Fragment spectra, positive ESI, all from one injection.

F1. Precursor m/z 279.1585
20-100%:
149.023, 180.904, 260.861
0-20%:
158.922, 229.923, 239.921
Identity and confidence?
Ion C16H23O4+, likely [M+H]+ of C16H22O4; structure open. Likely class: Benzene and substituted derivatives. Confidence 0.87. Elutes at 109 s.
Peak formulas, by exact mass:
  149.023: C8H5O3+
Candidates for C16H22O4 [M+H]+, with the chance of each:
  Dibutyl phthalate, CCCCOC(=O)c1ccccc1C(=O)OCCCC 0.30
  MEHP, CCCCC(CC)COC(=O)c1ccccc1C(=O)O 0.11
  Diisobutyl phthalate, CC(C)COC(=O)c1ccccc1C(=O)OCC(C)C 0.10
  Octyl hydrogen phthalate, CCCCCCCCOC(=O)c1ccccc1C(=O)O 0.06
  something else 0.43

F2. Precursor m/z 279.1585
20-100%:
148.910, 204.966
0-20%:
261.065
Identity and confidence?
Best ion formula, uncertain: C16H23O4+. A better scan would help confirm this. Much of the strong signal is not assigned to this ion. Elutes at 111 s.

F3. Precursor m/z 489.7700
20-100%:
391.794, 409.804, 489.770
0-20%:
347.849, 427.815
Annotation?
Reads as inorganic or metal-containing ion. Confidence 0.80. Elutes at 112 s.

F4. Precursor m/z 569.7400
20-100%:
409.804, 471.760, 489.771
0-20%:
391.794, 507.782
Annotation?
Reads as inorganic or metal-containing ion. Confidence 0.80. Elutes at 119 s.

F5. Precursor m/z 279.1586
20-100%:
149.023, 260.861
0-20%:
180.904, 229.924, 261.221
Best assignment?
Ion C16H23O4+, likely [M+H]+ of C16H22O4; structure open. Likely class: Benzene and substituted derivatives. Confidence 0.87. Elutes at 121 s.
Peak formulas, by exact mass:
  149.023: C8H5O3+
Candidates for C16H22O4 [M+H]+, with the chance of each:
  Dibutyl phthalate, CCCCOC(=O)c1ccccc1C(=O)OCCCC 0.30
  MEHP, CCCCC(CC)COC(=O)c1ccccc1C(=O)O 0.11
  Diisobutyl phthalate, CC(C)COC(=O)c1ccccc1C(=O)OCC(C)C 0.10
  Octyl hydrogen phthalate, CCCCCCCCOC(=O)c1ccccc1C(=O)O 0.06
  something else 0.43

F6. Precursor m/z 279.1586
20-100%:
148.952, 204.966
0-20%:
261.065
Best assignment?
Best ion formula, uncertain: C16H23O4+. A better scan would help confirm this. Much of the strong signal is not assigned to this ion. Elutes at 122 s.

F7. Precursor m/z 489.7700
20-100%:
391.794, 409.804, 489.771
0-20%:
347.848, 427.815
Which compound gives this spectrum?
Reads as inorganic or metal-containing ion. Confidence 0.80. Elutes at 124 s.

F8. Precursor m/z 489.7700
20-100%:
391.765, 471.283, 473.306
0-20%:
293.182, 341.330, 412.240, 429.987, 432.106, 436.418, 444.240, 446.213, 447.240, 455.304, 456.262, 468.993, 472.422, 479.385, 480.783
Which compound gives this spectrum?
Reads as inorganic or metal-containing ion. A better scan would help confirm this. Confidence 0.78. Elutes at 125 s.

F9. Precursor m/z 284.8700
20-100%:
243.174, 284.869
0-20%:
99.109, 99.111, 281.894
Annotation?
Reads as inorganic or metal-containing ion. A better scan would help confirm this. Confidence 0.75. Elutes at 125 s.

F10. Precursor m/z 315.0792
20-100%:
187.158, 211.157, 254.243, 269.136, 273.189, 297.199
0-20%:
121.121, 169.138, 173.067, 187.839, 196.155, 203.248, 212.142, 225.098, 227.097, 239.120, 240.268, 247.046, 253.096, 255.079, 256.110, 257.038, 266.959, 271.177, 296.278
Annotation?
Composition C10H16N2NaO8+; not identified further. Another ion of the same compound would help confirm this. Much of the strong signal is not assigned to this ion. Elutes at 129 s.

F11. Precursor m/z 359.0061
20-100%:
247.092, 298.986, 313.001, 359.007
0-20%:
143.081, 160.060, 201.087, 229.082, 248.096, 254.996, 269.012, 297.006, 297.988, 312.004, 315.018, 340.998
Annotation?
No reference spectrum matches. No formula scored well. Neutral losses: CH2O2 to 313.001, C2H4O2 to 298.986. Fragments with one fitting formula: 143.081 C6H11N2O2+. Elutes at 131 s.

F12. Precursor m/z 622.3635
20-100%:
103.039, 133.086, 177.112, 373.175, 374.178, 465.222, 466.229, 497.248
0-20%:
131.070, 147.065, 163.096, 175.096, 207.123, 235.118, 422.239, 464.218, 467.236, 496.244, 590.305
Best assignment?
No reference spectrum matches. No formula scored well. Fragments with one fitting formula: 133.086 C6H13O3+, 131.070 C6H11O3+, 103.039 C4H7O3+. Elutes at 135 s.

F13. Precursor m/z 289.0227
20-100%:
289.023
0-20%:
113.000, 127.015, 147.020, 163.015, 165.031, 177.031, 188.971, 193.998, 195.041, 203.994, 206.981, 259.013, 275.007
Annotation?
Likely COP1(=O)OCC2(CO1)COP(=O)(OC)OC2 (C7H14O8P2, [M+H]+). Confidence 0.78. Elutes at 144 s.
Peak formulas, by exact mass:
  113.000: CH6O4P+
  127.015: C2H8O4P+
  147.020: C5H8O3P+
  163.015: C5H8O4P+
  165.031: C5H10O4P+
  177.031: C6H10O4P+
  188.971: C2H7O6P2+
  195.041: C6H12O5P+ (CH3O3P lost)
  206.981: C2H9O7P2+ (C5H6O lost)
  259.013: C6H13O7P2+ (CH2O lost)
  275.007: C6H13O8P2+ (CH2 lost)
  289.023: precursor
Candidates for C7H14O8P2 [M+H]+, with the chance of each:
  COP1(=O)OCC2(CO1)COP(=O)(OC)OC2 0.78
  something else 0.22

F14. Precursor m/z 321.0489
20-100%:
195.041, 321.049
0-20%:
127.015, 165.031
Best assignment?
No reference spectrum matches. Tentative formulas, best first: C8H19O9P2+ (score 0.80, explains 100%); C14H15ClNaO5+ (score 0.14, explains 100%). If right, neutral C8H18O9P2, [M+H]+. If C8H19O9P2+: main product ions: 195.041 C6H12O5P+, 165.031 C5H10O4P+, 127.015 C2H8O4P+. Elutes at 150 s.

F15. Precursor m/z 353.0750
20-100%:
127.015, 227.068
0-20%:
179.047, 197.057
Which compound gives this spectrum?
Ion C9H23O10P2+, likely [M+H]+ of C9H22O10P2; structure open. Confidence 0.83. Elutes at 151 s.
Peak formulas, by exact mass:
  127.015: C2H8O4P+
  179.047: C6H12O4P+
  197.057: C6H14O5P+
  227.068: C7H16O6P+
Candidates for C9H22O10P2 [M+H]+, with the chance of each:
  COP(=O)(OC)OCC(CO)(CO)COP(=O)(OC)OC (in silico) 0.18
  something else 0.82

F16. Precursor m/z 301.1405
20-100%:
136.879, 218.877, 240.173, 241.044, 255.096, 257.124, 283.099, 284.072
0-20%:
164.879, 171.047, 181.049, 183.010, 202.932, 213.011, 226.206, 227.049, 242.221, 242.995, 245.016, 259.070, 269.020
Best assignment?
Best ion formula, uncertain: C16H22NaO4+. A better scan would help confirm this. Much of the strong signal is not assigned to this ion. Elutes at 156 s.

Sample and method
Organism: Homo sapiens
Mass spectrometer: LTQ Velos ETD
Run details: clinical group: undiagnosed disease network participant (proband or relative); material: blood plasma; method: LC-MS/MS lipidomics positive mode
Dataset: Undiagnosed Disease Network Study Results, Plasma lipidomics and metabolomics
